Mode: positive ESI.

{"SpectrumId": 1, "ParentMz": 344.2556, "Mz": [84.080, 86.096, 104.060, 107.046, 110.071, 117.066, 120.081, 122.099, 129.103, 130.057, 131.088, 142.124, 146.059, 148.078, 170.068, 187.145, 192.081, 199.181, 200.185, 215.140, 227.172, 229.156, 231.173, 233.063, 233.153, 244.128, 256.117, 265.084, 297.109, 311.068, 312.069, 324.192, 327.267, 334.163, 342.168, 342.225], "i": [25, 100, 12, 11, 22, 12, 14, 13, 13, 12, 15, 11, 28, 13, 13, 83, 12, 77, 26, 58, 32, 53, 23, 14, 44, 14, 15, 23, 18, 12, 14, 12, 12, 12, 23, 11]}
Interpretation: Ion C17H34N3O4+, likely [M+H]+ of C17H33N3O4; structure open. Class: Polypeptides. This scan alone may not settle the call. RT 2.5 min.
Peak formulas, by exact mass: 84.080 C5H10N+; 86.096 C5H12N+; 107.046 C2H7N2O3+; 110.071 C5H8N3+; 117.066 C4H9N2O2+; 120.081 C8H10N+; 129.103 C6H13N2O+; 146.059 C9H8NO+; 170.068 C7H10N2O3+•; 187.145 C9H19N2O2+; 199.181 C11H23N2O+; 215.140 C10H19N2O3+; 229.156 C14H19N3+•; 233.153 C15H21O2+; 244.128 C10H18N3O4+

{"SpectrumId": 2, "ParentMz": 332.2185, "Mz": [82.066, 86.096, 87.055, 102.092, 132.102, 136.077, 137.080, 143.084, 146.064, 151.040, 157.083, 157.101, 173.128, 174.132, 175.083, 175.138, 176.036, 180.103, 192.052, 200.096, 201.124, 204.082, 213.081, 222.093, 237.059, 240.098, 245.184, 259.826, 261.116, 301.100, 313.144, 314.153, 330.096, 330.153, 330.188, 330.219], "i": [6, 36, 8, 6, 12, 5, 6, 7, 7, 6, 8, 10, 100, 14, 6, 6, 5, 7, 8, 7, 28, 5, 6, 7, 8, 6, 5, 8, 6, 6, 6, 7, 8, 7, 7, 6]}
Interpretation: Tentative composition C15H30N3O5+. RT 2.5 min.
Candidates for C15H29N3O5 [M+H]+, with the chance of each: Ser-Leu-Leu, CC(C)CC(NC(=O)C(CC(C)C)NC(=O)C(N)CO)C(=O)O 19%; Ser-Ile-Ile, CCC(C)C(NC(=O)C(NC(=O)C(N)CO)C(C)CC)C(=O)O 15%; Ser-Ile-Leu, CCC(C)C(NC(=O)C(N)CO)C(=O)NC(CC(C)C)C(=O)O 9%; Thr-Val-Ile, CCC(C)C(NC(=O)C(NC(=O)C(N)C(C)O)C(C)C)C(=O)O 9%; Thr-Val-Leu, CC(C)CC(NC(=O)C(NC(=O)C(N)C(C)O)C(C)C)C(=O)O 7%; something else 41%
Peak formulas, by exact mass: 82.066 C5H8N+; 86.096 C5H12N+; 87.055 C3H7N2O+; 132.102 C6H14NO2+; 137.080 C5H13O4+; 157.101 C12H13+; 173.128 C8H17N2O2+; 180.103 C10H14NO2+; 201.124 C9H17N2O3+; 245.184 C12H25N2O3+

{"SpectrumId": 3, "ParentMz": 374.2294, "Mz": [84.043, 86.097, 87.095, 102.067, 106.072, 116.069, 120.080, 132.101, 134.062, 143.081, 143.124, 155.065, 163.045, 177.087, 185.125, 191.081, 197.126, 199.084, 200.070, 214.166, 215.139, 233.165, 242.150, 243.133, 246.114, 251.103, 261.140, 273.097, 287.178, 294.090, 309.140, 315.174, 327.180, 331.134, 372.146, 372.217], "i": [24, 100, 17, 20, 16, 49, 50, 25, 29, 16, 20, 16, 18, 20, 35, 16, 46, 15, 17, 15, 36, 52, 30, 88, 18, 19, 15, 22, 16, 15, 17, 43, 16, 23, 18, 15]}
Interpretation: Tentative composition C17H32N3O6+. RT 2.5 min.

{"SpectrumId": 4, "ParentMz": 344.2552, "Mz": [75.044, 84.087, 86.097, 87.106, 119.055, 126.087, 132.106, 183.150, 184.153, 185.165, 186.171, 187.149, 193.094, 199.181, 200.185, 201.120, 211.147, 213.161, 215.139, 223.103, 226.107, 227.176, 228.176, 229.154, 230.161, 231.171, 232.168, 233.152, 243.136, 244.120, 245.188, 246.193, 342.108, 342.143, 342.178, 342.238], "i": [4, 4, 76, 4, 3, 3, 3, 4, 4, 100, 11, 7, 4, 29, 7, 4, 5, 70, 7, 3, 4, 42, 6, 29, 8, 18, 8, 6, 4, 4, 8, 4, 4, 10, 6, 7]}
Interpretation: Tentatively Ile-Val-Leu, CCC(C)C(N)C(=O)NC(C(=O)NC(CC(C)C)C(=O)O)C(C)C or a related isomer (C17H33N3O4, [M+H]+). RT 2.5 min.
Peak formulas, by exact mass: 86.097 C5H12N+; 185.165 C10H21N2O+; 187.149 C14H19+; 199.181 C11H23N2O+; 211.147 C16H19+; 213.161 C11H21N2O2+; 215.139 C10H19N2O3+; 227.176 C12H23N2O2+; 229.154 C11H21N2O3+; 231.171 C11H23N2O3+; 232.168 C15H22NO+; 233.152 C15H21O2+

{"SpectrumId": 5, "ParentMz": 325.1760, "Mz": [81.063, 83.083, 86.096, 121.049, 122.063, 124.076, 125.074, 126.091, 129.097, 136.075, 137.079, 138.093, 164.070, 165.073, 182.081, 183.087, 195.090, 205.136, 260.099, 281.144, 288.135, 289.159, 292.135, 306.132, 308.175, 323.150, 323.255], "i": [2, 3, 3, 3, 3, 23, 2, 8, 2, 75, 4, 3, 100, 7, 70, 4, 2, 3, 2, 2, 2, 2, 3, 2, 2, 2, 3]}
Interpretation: Tentative composition C16H25N2O5+. This scan alone may not settle the call. RT 2.5 min.
Peak formulas, by exact mass: 124.076 C7H10NO+; 126.091 C7H12NO+; 136.075 C8H10NO+; 164.070 C9H10NO2+; 182.081 C9H12NO3+

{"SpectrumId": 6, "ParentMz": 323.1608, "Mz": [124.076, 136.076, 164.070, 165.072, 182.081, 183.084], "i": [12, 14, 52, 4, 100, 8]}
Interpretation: Tentative composition C16H23N2O5+. RT 2.5 min.
Peak formulas, by exact mass: 124.076 C7H10NO+; 136.076 C8H10NO+; 164.070 C9H10NO2+; 182.081 C9H12NO3+

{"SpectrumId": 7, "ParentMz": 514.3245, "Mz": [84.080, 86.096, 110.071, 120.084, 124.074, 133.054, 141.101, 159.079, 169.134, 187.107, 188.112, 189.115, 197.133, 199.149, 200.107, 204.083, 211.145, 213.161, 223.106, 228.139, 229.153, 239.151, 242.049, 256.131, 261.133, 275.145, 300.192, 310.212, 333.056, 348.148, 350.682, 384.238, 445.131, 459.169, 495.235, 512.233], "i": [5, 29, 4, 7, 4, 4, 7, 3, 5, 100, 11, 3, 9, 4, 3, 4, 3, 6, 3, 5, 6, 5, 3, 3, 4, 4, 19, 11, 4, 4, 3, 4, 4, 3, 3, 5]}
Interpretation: Ion C24H44N5O7+, likely [M+H]+ of C24H43N5O7; structure open. This scan alone may not settle the call. RT 2.5 min.
Peak formulas, by exact mass: 84.080 C5H10N+; 86.096 C5H12N+; 110.071 C5H8N3+; 141.101 C7H13N2O+; 169.134 C9H17N2O+; 187.107 C8H15N2O3+; 197.133 C15H17+; 213.161 C11H21N2O2+; 228.139 C15H18NO+; 239.151 C11H19N4O2+; 300.192 C14H26N3O4+; 310.212 C16H28N3O3+

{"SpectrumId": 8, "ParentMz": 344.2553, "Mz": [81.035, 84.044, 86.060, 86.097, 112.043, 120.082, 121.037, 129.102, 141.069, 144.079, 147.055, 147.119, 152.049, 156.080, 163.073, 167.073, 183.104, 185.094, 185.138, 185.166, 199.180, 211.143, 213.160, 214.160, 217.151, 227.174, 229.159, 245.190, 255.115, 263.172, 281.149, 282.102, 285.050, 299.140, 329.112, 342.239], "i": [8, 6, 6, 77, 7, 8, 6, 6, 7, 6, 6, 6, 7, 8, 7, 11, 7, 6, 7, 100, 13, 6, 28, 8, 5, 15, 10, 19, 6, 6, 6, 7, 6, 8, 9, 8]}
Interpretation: Ion C17H34N3O4+, likely [M+H]+ of C17H33N3O4; structure open. RT 2.6 min.
Candidates for C17H33N3O4 [M+H]+, with the chance of each: Val-Ile-Ile, CCC(C)C(NC(=O)C(NC(=O)C(N)C(C)C)C(C)CC)C(=O)O 32%; Val-Ile-Leu, CCC(C)C(NC(=O)C(N)C(C)C)C(=O)NC(CC(C)C)C(=O)O 14%; Leu-Val-Ile, CCC(C)C(NC(=O)C(NC(=O)C(N)CC(C)C)C(C)C)C(=O)O 3%; Ile-Val-Ile, CCC(C)C(N)C(=O)NC(C(=O)NC(C(=O)O)C(C)CC)C(C)C 3%; something else 48%
Peak formulas, by exact mass: 84.044 C4H6NO+; 86.060 C4H8NO+; 86.097 C5H12N+; 129.102 C6H13N2O+; 141.069 C11H9+; 144.079 C10H10N+; 147.055 C8H7N2O+; 152.049 C11H6N+; 156.080 C11H10N+; 167.073 C12H9N+•; 185.166 C10H21N2O+; 199.180 C11H23N2O+; 211.143 C11H19N2O2+; 213.160 C11H21N2O2+; 214.160 C15H20N+; 227.174 C12H23N2O2+; 229.159 C16H21O+; 245.190 C15H23N3+•
